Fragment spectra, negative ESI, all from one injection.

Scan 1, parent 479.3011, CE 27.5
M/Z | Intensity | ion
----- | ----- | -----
57.0345 | 2 | C3H5O-
59.0137 | 5 | C2H3O2-
61.9883 | 4 | 
71.0138 | 8 | C3H3O2-
71.0502 | 1 | 
73.0294 | 1 | 
75.0087 | 7 | C2H3O3-
79.9573 | 3 | 
83.0502 | 5 | C5H7O-
85.0293 | 2 | C4H5O2-
85.0658 | 8 | C5H9O-
89.0243 | 1 | C3H5O3-
95.9522 | 3 | 
96.9601 | 31 | 
101.0243 | 3 | C4H5O3-
113.0246 | 1 | 
115.0034 | 2 | C4H3O4-
115.0763 | 2 | C6H11O2-
120.9965 | 2 | 
125.0242 | 4 | C6H5O3-
133.0143 | 2 | C4H5O5-
138.9705 | 1 | 
159.1028 | 3 | C8H15O3-
177.0404 | 5 | C6H9O6-
187.0246 | 3 | C7H7O6-
225.0070 | 1 | 
241.0021 | 1 | 
245.1547 | 3 | C16H21O2-
256.9979 | 4 | 
303.2328 | 2 | 
371.2939 | 1 | 
417.3002 | 1 | 
435.3113 | 30 | C26H43O5- loss of CO2
436.3141 | 4 | 
461.2905 | 2 | 
479.3011 | 100 | C27H43O7- (precursor)
Annotation: Ion formula probably C27H43O7-. (p = 0.88).

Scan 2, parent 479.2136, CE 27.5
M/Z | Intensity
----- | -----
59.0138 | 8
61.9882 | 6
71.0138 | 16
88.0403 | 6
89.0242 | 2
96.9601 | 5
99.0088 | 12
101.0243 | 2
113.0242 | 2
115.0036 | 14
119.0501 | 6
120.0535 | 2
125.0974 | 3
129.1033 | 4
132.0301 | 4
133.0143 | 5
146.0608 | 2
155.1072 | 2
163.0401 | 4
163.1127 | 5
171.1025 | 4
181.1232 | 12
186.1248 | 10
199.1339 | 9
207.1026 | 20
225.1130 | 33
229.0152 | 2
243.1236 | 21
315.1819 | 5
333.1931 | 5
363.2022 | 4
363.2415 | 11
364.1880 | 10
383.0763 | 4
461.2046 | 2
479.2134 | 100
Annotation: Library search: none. Tentative formulas, best first: C22H31N4O8- (score 0.08, explains 93%). Low-mass fragments fit 129.1033 C6H13N2O-, 125.0974 C8H13O-, 119.0501 C8H7O-, 115.0036 C4H3O4-, 101.0243 C4H5O3-, 99.0088 C4H3O3-, 89.0242 C3H5O3-, 88.0403 C3H6NO2-, 71.0138 C3H3O2-, 59.0138 C2H3O2-.

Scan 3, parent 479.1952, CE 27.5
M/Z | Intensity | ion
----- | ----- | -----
59.0137 | 4 | 
61.9883 | 3 | 
71.0138 | 6 | C3H3O2-
72.9931 | 1 | 
75.0086 | 9 | C2H3O3-
79.9573 | 4 | 
80.9651 | 1 | 
85.0294 | 3 | 
95.9523 | 3 | 
96.9600 | 100 | HO4S-
99.0088 | 1 | 
101.0242 | 2 | 
115.0037 | 2 | 
120.9964 | 1 | 
125.0244 | 2 | 
129.0192 | 2 | 
133.0139 | 2 | 
135.0449 | 1 | 
138.9705 | 3 | 
159.0295 | 1 | 
168.9815 | 2 | 
177.0403 | 23 | C6H9O6-
179.0346 | 1 | 
194.9966 | 1 | 
198.9914 | 1 | 
213.0073 | 4 | 
241.0026 | 1 | 
256.9968 | 13 | 
435.3085 | 2 | 
479.1956 | 98 | C21H35O10S- (precursor)
Annotation: Ion C21H35O10S-, likely [M-H]- of C21H36O10S; structure open. (p = 0.73).

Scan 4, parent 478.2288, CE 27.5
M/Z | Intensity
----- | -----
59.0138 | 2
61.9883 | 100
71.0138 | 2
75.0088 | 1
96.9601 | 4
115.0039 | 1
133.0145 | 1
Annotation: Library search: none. Tentative formulas, best first: C21H36NO11- (score 0.73, explains 89%).

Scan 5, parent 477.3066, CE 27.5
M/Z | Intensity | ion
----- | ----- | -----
59.0137 | 19 | C2H3O2-
61.9882 | 10 | 
71.0138 | 26 | C3H3O2-
73.0210 | 6 | 
75.8927 | 5 | 
78.9586 | 6 | 
101.0242 | 7 | C4H5O3-
113.0243 | 12 | C5H5O3-
123.8752 | 6 | 
255.2327 | 100 | C16H31O2-
256.2358 | 9 | 
269.2484 | 97 | C17H33O2-
279.2336 | 8 | C18H31O2-
292.0489 | 7 | 
297.2430 | 27 | 
Annotation: Ion formula probably C24H45O9-. (p = 0.82).

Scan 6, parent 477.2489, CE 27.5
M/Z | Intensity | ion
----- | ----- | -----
55.0187 | 2 | 
57.0344 | 2 | 
59.0137 | 100 | C2H3O2-
61.9883 | 2 | 
69.0346 | 3 | 
70.0326 | 2 | 
71.0138 | 28 | C3H3O2-
72.9930 | 3 | 
73.0294 | 13 | C3H5O2-
83.0138 | 5 | C4H3O2-
85.0294 | 11 | C4H5O2-
86.0010 | 2 | 
89.0243 | 4 | C3H5O3-
93.0346 | 2 | 
95.0139 | 2 | 
95.0501 | 24 | C6H7O-
97.0295 | 2 | 
99.0088 | 2 | 
101.0243 | 15 | C4H5O3-
113.0244 | 6 | C5H5O3-
115.0037 | 2 | 
119.0350 | 2 | 
121.0296 | 2 | 
124.0165 | 2 | 
133.0140 | 1 | 
161.0458 | 2 | 
273.1861 | 6 | C18H25O2-
291.1957 | 5 | 
309.2065 | 2 | 
361.1654 | 3 | 
389.1025 | 2 | 
417.2274 | 7 | 
433.0911 | 2 | 
435.2382 | 25 | 
436.2408 | 2 | 
477.2479 | 36 | C26H37O8- (precursor)
Annotation: Ion formula probably C26H37O8-. (p = 0.65).

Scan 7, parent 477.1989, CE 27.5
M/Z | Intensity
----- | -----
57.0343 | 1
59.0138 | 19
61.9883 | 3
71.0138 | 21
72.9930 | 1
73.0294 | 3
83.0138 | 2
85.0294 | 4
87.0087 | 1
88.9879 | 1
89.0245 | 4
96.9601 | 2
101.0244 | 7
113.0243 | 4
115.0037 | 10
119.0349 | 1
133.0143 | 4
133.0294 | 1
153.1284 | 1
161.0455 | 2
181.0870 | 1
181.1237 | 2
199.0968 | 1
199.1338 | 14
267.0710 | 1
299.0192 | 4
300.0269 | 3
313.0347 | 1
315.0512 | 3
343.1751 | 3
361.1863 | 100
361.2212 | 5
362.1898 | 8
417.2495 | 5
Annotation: Ion C21H33O12-, likely [M-H]- of C21H34O12; structure open.

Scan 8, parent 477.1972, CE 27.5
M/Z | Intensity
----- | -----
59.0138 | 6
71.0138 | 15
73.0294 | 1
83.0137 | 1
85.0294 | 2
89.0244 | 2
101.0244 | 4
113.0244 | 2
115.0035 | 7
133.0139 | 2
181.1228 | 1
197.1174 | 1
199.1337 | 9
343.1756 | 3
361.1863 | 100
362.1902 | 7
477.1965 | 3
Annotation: Ion C21H33O12-, likely [M-H]- of C21H34O12; structure open.

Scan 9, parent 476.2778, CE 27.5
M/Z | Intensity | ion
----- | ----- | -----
78.9590 | 100 | O3P-
96.9696 | 8 | H2O4P-
152.9957 | 17 | C3H6O5P-
171.0063 | 20 | C3H8O6P-
279.2318 | 1 | 
402.2405 | 2 | 
476.2779 | 67 | C23H43NO7P- (precursor)
Annotation: Likely GP-NAE 18:2, CCCCCC=CCC=CCCCCCCCC(=O)NCCOP(=O)(O)OCC(O)CO or a close isomer (C23H44NO7P, [M-H]-). Likely class: Glycerophospholipids. (p = 0.78).
Structure candidates for C23H44NO7P [M-H]-, most likely first: GP-NAE 18:2, CCCCCC=CCC=CCCCCCCCC(=O)NCCOP(=O)(O)OCC(O)CO (0.78); something else (0.22)

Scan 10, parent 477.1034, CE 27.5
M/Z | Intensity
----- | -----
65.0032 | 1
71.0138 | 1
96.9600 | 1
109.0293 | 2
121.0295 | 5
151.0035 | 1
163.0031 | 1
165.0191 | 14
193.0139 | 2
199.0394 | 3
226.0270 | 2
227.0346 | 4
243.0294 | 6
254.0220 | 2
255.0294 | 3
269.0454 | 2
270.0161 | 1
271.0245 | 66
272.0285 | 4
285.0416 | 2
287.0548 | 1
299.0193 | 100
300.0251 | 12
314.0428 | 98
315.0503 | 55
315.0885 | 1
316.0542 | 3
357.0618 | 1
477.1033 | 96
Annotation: Composition C22H21O12-; not identified further.

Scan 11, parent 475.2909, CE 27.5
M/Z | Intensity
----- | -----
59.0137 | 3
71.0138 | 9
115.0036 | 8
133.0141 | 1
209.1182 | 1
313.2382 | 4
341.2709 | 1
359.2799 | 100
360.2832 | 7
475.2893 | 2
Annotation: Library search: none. Formula: undetermined. Low-mass fragments fit 115.0036 C4H3O4-, 71.0138 C3H3O2-.

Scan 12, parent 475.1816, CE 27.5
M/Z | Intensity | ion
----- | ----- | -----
59.0137 | 19 | C2H3O2-
60.9930 | 13 | CHO3-
61.9882 | 2 | 
71.0137 | 12 | C3H3O2-
73.0293 | 2 | 
85.0292 | 1 | 
88.0039 | 2 | 
88.9880 | 100 | C2HO4-
89.0244 | 15 | C3H5O3-
101.0245 | 1 | 
113.0245 | 2 | 
115.0036 | 10 | C4H3O4-
133.0143 | 4 | 
135.0446 | 1 | 
139.1127 | 11 | C9H15O-
153.0919 | 2 | 
181.1233 | 6 | C11H17O2-
183.1024 | 13 | C10H15O3-
197.0819 | 2 | 
199.1343 | 4 | C11H19O3-
225.0591 | 2 | 
225.1130 | 4 | 
243.1234 | 71 | 
244.1271 | 3 | 
359.1342 | 9 | 
359.2027 | 1 | 
360.1412 | 1 | 
415.2329 | 1 | 
Annotation: Ion formula probably C21H31O12-. (p = 0.80).

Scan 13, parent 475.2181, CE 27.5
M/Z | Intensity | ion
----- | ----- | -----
59.0138 | 61 | C2H3O2-
61.9883 | 14 | 
71.0138 | 41 | C3H3O2-
72.9931 | 6 | C2HO3-
73.0295 | 5 | C3H5O2-
75.0088 | 3 | 
83.0140 | 5 | C4H3O2-
85.0294 | 7 | C4H5O2-
87.0088 | 8 | C3H3O3-
89.0244 | 4 | C3H5O3-
96.9601 | 18 | 
99.0086 | 2 | 
101.0247 | 10 | C4H5O3-
113.0244 | 6 | C5H5O3-
115.0037 | 14 | C4H3O4-
118.9810 | 12 | 
133.0144 | 21 | C4H5O5-
133.0295 | 5 | C8H5O2-
135.0453 | 8 | C8H7O2-
177.0194 | 4 | C9H5O4-
178.0268 | 3 | 
179.0343 | 2 | 
209.1182 | 7 | C12H17O3-
227.1652 | 23 | C13H23O3-
243.1232 | 2 | 
243.1600 | 3 | 
275.0922 | 2 | 
283.1333 | 2 | 
315.1584 | 3 | 
359.1506 | 4 | 
359.2807 | 9 | 
371.2068 | 13 | 
389.2183 | 43 | C19H33O8- loss of C3H2O3
390.2225 | 4 | 
431.2279 | 100 | 
432.2313 | 10 | 
Annotation: Ion formula probably C22H35O11-. This spectrum alone may not be enough to confirm it. (p = 0.71).

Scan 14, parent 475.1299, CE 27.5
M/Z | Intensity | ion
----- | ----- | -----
71.0138 | 13 | C3H3O2-
72.9930 | 6 | C2HO3-
89.0244 | 2 | 
115.0037 | 44 | C4H3O4-
132.9459 | 1 | 
133.0142 | 100 | C4H5O5-
134.0179 | 2 | 
425.7435 | 1 | 
Annotation: Ion formula probably C16H27O16-. (p = 0.51).

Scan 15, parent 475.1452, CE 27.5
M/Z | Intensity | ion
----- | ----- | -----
57.0344 | 2 | 
59.0138 | 23 | C2H3O2-
61.9882 | 4 | 
71.0138 | 17 | C3H3O2-
73.0294 | 3 | 
83.0139 | 5 | C4H3O2-
85.0295 | 5 | C4H5O2-
87.0451 | 2 | 
89.0245 | 3 | 
93.0346 | 4 | C6H5O-
101.0243 | 4 | 
111.0087 | 11 | C5H3O3-
113.0243 | 3 | 
115.0036 | 11 | C4H3O4-
119.0506 | 2 | 
129.0195 | 3 | 
133.0142 | 2 | 
135.0812 | 2 | 
137.0243 | 4 | 
137.0971 | 13 | C9H13O-
155.1077 | 59 | C9H15O2-
156.1105 | 2 | 
161.0453 | 2 | 
175.0397 | 2 | 
181.0869 | 8 | C10H13O3-
199.0974 | 22 | C10H15O4-
241.1075 | 4 | 
267.1239 | 3 | 
311.0768 | 2 | 
329.1238 | 12 | 
337.0926 | 2 | 
359.1344 | 100 | 
359.2075 | 3 | 
360.1383 | 7 | 
415.2351 | 4 | 
475.1403 | 5 | 
Annotation: Ion formula probably C20H27O13-. (p = 0.83).
Structure candidates for C20H28O13 [M-H]-, most likely first: Amygdalinic acid, O=C(O)C(OC1OC(COC2OC(CO)C(O)C(O)C2O)C(O)C(O)C1O)c1ccccc1 (0.12); something else (0.88)

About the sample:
Species named by the depositors: Solanum nigrum
Instrument: Q Exactive
Project: Reference metabolome of Solanum nigrum, several tissues, redundant spectra removed
